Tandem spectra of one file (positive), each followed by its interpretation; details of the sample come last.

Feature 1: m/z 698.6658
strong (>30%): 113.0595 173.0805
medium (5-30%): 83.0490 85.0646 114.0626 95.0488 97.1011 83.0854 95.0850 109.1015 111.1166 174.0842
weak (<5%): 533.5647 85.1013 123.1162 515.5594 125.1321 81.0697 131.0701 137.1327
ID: Likely formula C43H84O5 ([M+NH4]+, ion C43H88NO5+). Class: Organooxygen compounds. The spectrum may be mixed. RT 17.3 min. Collision energy 30.
Peak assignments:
- 83.0490 C5H7O+
- 83.0854 C6H11+
- 85.0646 C5H9O+
- 85.1013 C6H13+
- 95.0488 C6H7O+
- 95.0850 C7H11+
- 97.1011 C7H13+
- 109.1015 C8H13+
- 111.1166 C8H15+
- 113.0595 C6H9O2+
- 123.1162 C9H15+
- 173.0805 C8H13O4+
- 533.5647 C37H73O+

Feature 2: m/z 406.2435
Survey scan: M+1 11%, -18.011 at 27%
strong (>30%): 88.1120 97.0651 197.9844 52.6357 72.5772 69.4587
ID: Tentative composition C19H36NO8+. A better scan would help confirm this. Much of the strong signal is not assigned to this ion. RT 17.3 min. Collision energy 30.

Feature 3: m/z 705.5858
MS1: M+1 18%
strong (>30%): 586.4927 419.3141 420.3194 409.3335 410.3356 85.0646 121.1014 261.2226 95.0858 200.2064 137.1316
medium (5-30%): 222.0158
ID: Tentative composition C43H78NO6+. RT 17.3 min. Collision energy 30.

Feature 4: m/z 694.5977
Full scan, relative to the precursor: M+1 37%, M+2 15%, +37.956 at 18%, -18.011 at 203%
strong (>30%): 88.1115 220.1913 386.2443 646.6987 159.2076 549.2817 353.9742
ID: Tentative composition C42H80NO6+. This ion alone may not settle the call. Much of the strong signal is not assigned to this ion. RT 17.3 min. Collision energy 30.

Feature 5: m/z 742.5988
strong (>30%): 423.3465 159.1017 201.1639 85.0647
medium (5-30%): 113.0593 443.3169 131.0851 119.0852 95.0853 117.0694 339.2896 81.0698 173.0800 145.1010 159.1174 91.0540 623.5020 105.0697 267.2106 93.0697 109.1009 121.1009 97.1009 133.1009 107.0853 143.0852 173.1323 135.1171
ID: Tentative composition C46H80NO6+. The spectrum may be mixed. RT 17.4 min. Collision energy 30.
Peak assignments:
- 81.0698 C6H9+
- 85.0647 C5H9O+
- 91.0540 C7H7+
- 93.0697 C7H9+
- 95.0853 C7H11+
- 97.1009 C7H13+
- 105.0697 C8H9+
- 107.0853 C8H11+
- 109.1009 C8H13+
- 113.0593 C6H9O2+
- 117.0694 C9H9+
- 119.0852 C9H11+
- 121.1009 C9H13+
- 131.0851 C10H11+
- 133.1009 C10H13+
- 135.1171 C10H15+
- 143.0852 C11H11+
- 145.1010 C11H13+
- 159.1017 C8H15O3+
- 159.1174 C12H15+
- 173.0800 C8H13O4+
- 173.1323 C13H17+
- 201.1639 C15H21+
- 267.2106 C20H27+
- 339.2896 C21H39O3+
- 423.3465 C26H47O4+
- 623.5020 C41H67O4+

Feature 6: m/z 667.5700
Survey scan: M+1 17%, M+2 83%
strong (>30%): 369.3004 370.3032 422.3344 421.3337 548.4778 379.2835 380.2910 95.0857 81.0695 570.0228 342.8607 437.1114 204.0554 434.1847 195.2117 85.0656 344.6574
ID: The ion is C40H76NO6+. The selected precursor is its M+1 isotope peak. RT 17.3 min. Collision energy 30.

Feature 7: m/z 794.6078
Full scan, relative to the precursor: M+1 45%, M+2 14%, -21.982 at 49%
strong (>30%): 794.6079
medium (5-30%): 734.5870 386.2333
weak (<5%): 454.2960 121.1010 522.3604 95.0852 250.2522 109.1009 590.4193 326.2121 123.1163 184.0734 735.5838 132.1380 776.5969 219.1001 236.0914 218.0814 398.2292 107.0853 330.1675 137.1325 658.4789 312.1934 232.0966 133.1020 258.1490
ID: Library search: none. Formula: undetermined. Neutral losses: H2O to 776.5969, C2H4O2 to 734.5870. By mass alone: 137.1325 C10H17+, 132.1380 C7H18NO+, 123.1163 C9H15+, 121.1010 C9H13+, 109.1009 C8H13+, 107.0853 C8H11+, 95.0852 C7H11+. RT 17.3 min. Collision energy 30.

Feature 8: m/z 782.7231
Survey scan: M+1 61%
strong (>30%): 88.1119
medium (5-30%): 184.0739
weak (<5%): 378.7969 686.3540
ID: Tentative composition C48H96NO6+. RT 17.3 min. Collision energy 30.
Peak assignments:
- 88.1119 C5H14N+

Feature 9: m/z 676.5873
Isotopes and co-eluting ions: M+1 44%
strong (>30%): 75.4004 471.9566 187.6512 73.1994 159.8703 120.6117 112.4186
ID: Tentative composition C42H78NO5+. A better scan would help confirm this. Much of the strong signal is not assigned to this ion. RT 17.3 min. Collision energy 30.

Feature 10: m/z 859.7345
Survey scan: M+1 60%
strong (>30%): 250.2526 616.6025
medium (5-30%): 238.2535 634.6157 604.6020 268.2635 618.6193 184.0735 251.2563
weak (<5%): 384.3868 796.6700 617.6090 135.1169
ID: Likely the lipid HexCer 43:1;O3 (C49H95NO9, [M+NH4]+). RT 17.4 min. Collision energy 30.
Peak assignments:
- 250.2526 C17H32N+
- 268.2635 C17H34NO+
- 604.6020 C40H78NO2+

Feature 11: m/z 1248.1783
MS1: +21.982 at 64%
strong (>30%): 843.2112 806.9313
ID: The ion is C78H155N2O8+. This ion alone may not settle the call. Much of the strong signal is not assigned to this ion. RT 17.3 min. Collision energy 30.

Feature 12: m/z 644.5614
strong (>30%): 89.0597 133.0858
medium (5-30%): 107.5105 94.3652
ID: Tentative composition C41H74NO4+. This ion alone may not settle the call. The spectrum may be mixed. RT 17.4 min. Collision energy 30.

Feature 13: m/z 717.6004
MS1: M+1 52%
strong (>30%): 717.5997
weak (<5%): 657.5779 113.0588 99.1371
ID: Tentative composition C43H82NaO6+. RT 17.3 min. Collision energy 30.
Peak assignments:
- 113.0588 C6H9O2+
- 657.5779 C41H78NaO4+ (C2H4O2 lost)
- 717.5997 precursor

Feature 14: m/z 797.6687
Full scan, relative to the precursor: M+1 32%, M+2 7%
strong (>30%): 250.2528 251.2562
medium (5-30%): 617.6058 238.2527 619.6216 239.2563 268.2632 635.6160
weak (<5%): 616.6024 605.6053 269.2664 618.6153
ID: [M+H]+ of HexCer 41:2;O2, C47H89NO8. The selected precursor is its M+1 isotope peak. RT 17.4 min. Collision energy 30.

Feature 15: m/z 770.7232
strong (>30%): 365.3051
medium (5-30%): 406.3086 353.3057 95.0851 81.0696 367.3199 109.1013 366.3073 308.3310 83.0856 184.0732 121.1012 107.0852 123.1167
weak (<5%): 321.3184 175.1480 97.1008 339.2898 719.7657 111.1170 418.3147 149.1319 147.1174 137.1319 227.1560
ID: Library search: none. Formula: undetermined. By mass alone: 123.1167 C9H15+, 121.1012 C9H13+, 109.1013 C8H13+, 107.0852 C8H11+, 95.0851 C7H11+, 83.0856 C6H11+, 81.0696 C6H9+. The spectrum may be mixed. RT 17.4 min. Collision energy 30.

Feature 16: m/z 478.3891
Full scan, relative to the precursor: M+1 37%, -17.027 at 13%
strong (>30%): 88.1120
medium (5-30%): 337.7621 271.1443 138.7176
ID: Tentative composition C29H52NO4+. Class: Steroids and steroid derivatives. RT 17.3 min. Collision energy 30.
Peak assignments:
- 88.1120 C5H14N+

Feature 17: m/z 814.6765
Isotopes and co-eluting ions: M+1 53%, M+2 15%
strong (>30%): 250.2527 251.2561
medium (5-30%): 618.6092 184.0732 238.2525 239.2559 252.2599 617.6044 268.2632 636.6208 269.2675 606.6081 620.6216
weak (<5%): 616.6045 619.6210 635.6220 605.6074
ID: Likely the lipid HexCer 41:1;O3 (C47H91NO9, [M+H]+). RT 17.4 min. Collision energy 30.
Peak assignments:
- 184.0732 C9H12O4+•
- 238.2525 C16H32N+
- 250.2527 C17H32N+
- 268.2632 C17H34NO+
- 618.6092 C45H78+•
- 636.6208 C45H80O+•

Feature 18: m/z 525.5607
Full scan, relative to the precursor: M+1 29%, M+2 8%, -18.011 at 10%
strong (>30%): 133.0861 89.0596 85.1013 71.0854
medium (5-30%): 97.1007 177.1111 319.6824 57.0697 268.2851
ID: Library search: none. Formula: undetermined. By mass alone: 133.0861 C6H13O3+, 97.1007 C7H13+, 89.0596 C4H9O2+, 85.1013 C6H13+, 71.0854 C5H11+, 57.0697 C4H9+. Commonly read as 133.0861 (polyethylene glycol unit), 89.0596 (polyethylene glycol unit), though other structures fit. RT 17.4 min. Collision energy 30.

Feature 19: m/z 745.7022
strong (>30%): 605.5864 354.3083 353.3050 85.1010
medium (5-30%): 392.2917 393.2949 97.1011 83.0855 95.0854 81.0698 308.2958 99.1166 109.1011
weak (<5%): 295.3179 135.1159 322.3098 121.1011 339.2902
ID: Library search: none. Formula: undetermined. By mass alone: 109.1011 C8H13+, 99.1166 C7H15+, 97.1011 C7H13+, 95.0854 C7H11+, 85.1010 C6H13+, 83.0855 C6H11+, 81.0698 C6H9+. The spectrum may be mixed. RT 17.4 min. Collision energy 30.

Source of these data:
Source: Caenorhabditis elegans
MS platform: Thermo Orbitrap ID-X Tribrid
Run details: time: day 1 adult; material: whole worms (day 1 adults); method: positive mode lipidomics, C18; medium: NGM plates with OP50, 51 mM NaCl; genotype: wild type; chromatography: Reversed phase; Thermo Accucore Vanquish C18+ UHPLC (100 x 2.1mm, 1.5um)
Dataset: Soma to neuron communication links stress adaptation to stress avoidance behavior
